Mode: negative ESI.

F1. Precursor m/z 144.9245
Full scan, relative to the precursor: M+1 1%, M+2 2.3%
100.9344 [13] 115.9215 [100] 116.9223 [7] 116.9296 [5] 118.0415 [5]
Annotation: Reads as inorganic or metal-containing ion. Elutes at 15.1 min. CE 30.

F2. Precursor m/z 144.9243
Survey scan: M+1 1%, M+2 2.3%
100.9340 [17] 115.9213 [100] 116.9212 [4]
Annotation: Reads as inorganic or metal-containing ion. A better scan would help confirm this. Elutes at 14.6 min. CE 30.

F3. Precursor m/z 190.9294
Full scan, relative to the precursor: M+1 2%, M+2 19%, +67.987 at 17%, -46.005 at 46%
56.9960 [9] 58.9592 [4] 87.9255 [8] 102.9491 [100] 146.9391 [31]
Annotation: Reads as inorganic or metal-containing ion. Elutes at 13.5 min. CE 30.

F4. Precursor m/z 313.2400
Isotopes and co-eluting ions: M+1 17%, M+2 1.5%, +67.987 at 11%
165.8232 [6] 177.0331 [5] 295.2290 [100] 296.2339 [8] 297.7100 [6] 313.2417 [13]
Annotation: Tentative composition C18H33O4-. Elutes at 13.7 min. CE 30.
Fragment ions: 295.2290 = C18H31O3- loss of H2O; 313.2417 = C18H33O4- precursor

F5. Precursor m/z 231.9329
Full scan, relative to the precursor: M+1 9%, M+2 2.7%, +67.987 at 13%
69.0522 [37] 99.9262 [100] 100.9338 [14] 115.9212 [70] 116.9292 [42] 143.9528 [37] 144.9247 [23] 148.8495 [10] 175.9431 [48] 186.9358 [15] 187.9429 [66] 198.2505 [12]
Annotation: Reads as inorganic or metal-containing ion. Elutes at 13.8 min. CE 30.

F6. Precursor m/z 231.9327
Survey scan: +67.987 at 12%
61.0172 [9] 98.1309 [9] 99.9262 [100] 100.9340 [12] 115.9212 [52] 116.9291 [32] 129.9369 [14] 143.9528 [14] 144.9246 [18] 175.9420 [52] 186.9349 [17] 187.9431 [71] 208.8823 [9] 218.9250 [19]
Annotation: Reads as inorganic or metal-containing ion. Elutes at 13.5 min. CE 30.

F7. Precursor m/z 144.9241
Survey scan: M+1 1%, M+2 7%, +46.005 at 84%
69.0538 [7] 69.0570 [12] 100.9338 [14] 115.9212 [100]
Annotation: Reads as inorganic or metal-containing ion. Elutes at 13.8 min. CE 30.

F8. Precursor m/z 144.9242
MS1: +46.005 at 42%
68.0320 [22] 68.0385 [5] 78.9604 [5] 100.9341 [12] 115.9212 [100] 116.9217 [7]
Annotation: Probably not a sample metabolite as such: iron adduct ion, FeC2HO4-. A better scan would help confirm this. Elutes at 14.1 min. CE 30.

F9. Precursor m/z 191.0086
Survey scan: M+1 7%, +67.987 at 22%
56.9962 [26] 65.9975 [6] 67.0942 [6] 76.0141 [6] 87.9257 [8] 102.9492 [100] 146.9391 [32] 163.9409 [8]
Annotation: Tentative composition C6H4N2NaO4-. This ion alone may not settle the call. Some main peaks are unassigned, so the spectrum may be mixed. Elutes at 13.9 min. CE 30.

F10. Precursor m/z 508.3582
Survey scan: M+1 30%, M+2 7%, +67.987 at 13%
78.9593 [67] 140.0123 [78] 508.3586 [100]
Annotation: Tentatively CC(C)CCCC(C)C1CCC2C3CC=C4CC(OP(=O)(O)OCCN)CCC4(C)C3CCC12C (C29H52NO4P, [M-H]-). Elutes at 13.6 min. CE 30.
Chance of each structure for C29H52NO4P [M-H]-: CC(C)CCCC(C)C1CCC2C3CC=C4CC(OP(=O)(O)OCCN)CCC4(C)C3CCC12C, p=0.56; not listed, p=0.44
Fragment ions: 78.9593 = O3P-; 140.0123 = C2H7NO4P-; 508.3586 = C29H51NO4P- precursor

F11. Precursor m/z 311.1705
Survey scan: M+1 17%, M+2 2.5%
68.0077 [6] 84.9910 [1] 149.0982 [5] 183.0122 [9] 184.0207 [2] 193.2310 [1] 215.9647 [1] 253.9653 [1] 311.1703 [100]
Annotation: Composition C17H27O3S-; not identified further. A better scan would help confirm this. Elutes at 13.9 min. CE 30.

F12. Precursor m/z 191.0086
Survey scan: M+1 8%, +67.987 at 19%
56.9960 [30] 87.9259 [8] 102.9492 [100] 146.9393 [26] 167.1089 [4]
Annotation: Tentative composition C6H4N2NaO4-. This ion alone may not settle the call. Some main peaks are unassigned, so the spectrum may be mixed. Elutes at 14.5 min. CE 30.

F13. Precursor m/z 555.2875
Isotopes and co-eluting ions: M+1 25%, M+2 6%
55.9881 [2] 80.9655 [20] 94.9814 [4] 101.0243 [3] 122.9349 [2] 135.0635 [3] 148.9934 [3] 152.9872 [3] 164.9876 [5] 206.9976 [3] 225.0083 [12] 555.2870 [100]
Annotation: Tentatively the lipid SQMG 16:0 (C25H48O11S, [M-H]-). Elutes at 14.2 min. CE 30.
Fragment ions: 80.9655 = HO3S-; 94.9814 = CH3O3S-; 101.0243 = C4H5O3-; 206.9976 = C6H7O6S-; 225.0083 = C6H9O7S-; 555.2870 = C25H47O11S- precursor

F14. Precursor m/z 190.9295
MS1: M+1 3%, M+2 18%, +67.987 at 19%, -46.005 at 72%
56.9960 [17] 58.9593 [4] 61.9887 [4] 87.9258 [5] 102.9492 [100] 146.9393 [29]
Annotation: Reads as inorganic or metal-containing ion. Elutes at 13.7 min. CE 30.

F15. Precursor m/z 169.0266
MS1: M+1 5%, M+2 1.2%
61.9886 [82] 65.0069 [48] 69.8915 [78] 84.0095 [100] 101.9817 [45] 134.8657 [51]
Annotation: Tentative composition C6H5N2O4-. Some main peaks are unassigned, so the spectrum may be mixed. Elutes at 14.7 min. CE 30.

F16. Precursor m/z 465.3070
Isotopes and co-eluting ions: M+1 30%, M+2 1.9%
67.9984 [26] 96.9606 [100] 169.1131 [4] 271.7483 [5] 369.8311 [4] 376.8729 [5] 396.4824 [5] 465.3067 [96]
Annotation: [M-H]- of C27H46O4S; probably cholesterol sulfate, CC(C)CCCC(C)C1CCC2C3CC=C4CC(OS(=O)(=O)O)CCC4(C)C3CCC12C or a near isomer. Likely class: Steroids and steroid derivatives. A better scan would help confirm this. Elutes at 15.7 min. CE 30.
Chance of each structure for C27H46O4S [M-H]-: cholesterol sulfate, CC(C)CCCC(C)C1CCC2C3CC=C4CC(OS(=O)(=O)O)CCC4(C)C3CCC12C, p=0.37; CC(CCC(C)(C)C)C1CCC2C3CC=C4CC(OS(=O)(=O)O)CCC4(C)C3CCC12C, p=0.09; CC(C)CCCC(C)C1CC2C3CC=C4CC(OS(=O)(=O)O)CCC4(C)C3CCC2(C)C1, p=0.06; 5a-cholest-7-en-3b-ol sulfate, CC(C)CCCC(C)C1CCC2C3=CCC4CC(OS(=O)(=O)O)CCC4(C)C3CCC21C, p=0.04; not listed, p=0.44
Fragment ions: 96.9606 = HO4S-; 465.3067 = C27H45O4S- precursor

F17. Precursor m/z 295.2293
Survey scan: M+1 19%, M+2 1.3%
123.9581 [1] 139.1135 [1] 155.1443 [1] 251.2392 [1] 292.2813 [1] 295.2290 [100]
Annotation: Likely formula C18H32O3 ([M-H]-, ion C18H31O3-). Elutes at 13.7 min. CE 30.

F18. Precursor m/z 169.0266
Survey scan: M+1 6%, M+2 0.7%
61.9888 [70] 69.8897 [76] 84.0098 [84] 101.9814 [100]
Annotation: Tentative composition C6H5N2O4-. Some main peaks are unassigned, so the spectrum may be mixed. Elutes at 15.2 min. CE 30.

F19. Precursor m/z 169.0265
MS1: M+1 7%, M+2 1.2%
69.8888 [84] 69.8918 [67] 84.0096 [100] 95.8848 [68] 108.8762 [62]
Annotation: Reads as inorganic or metal-containing ion. Elutes at 15.5 min. CE 30.

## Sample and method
MS platform: Thermo Scientific Q Exactive Plus
Repository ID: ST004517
